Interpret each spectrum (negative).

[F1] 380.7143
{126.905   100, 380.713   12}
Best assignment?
Reads as inorganic or metal-containing ion. A better scan would help confirm this. Confidence 0.78. Eluted at 0.5 min.

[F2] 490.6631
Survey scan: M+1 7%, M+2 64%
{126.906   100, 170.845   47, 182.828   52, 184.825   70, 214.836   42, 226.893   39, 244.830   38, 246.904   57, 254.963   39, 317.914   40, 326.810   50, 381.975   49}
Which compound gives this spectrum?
Reads as inorganic or metal-containing ion. A better scan would help confirm this. Confidence 0.78. Eluted at 0.5 min.

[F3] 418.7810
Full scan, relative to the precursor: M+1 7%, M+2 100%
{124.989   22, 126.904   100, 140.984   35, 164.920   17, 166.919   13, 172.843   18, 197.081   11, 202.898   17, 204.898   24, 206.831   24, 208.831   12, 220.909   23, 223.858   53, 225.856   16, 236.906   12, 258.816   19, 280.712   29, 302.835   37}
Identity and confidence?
Reads as inorganic or metal-containing ion. Confidence 0.80. Eluted at 0.5 min.

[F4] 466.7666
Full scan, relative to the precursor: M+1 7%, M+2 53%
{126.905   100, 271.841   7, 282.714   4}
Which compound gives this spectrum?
Reads as inorganic or metal-containing ion. A better scan would help confirm this. Confidence 0.78. Eluted at 0.6 min.

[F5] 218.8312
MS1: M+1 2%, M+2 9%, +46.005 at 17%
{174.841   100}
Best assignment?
Reads as inorganic or metal-containing ion. Confidence 0.80. Eluted at 0.5 min.

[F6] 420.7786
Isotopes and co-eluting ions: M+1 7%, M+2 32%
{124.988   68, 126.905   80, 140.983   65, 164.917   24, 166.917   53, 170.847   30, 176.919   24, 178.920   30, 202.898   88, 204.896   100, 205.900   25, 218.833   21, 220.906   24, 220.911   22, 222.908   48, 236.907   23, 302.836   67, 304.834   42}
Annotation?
Reads as inorganic or metal-containing ion. Confidence 0.80. Eluted at 0.5 min.

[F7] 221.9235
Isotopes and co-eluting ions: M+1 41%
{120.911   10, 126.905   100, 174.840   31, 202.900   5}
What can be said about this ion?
Reads as inorganic or metal-containing ion. Confidence 0.80. Eluted at 0.5 min.

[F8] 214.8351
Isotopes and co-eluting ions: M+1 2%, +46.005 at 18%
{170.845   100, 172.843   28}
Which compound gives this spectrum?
Likely Dibromoacetic acid, O=C(O)C(Br)Br (C2H2Br2O2, [M-H]-). Likely class: Carboxylic acids and derivatives. Confidence 0.81. Eluted at 0.5 min.
Possible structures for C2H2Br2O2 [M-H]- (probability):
Dibromoacetic acid, O=C(O)C(Br)Br 0.81
not listed 0.19
Fragment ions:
170.845 CHBr2- (loss of CO2)

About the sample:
Organism: Asparagopsis taxiformis
MS platform: Bruker timsTOF
Material: gametophyte thalli
Time: Spring
Sampling year: 2023
Sample metadata: fractiontype: F'; temp: 21
Project: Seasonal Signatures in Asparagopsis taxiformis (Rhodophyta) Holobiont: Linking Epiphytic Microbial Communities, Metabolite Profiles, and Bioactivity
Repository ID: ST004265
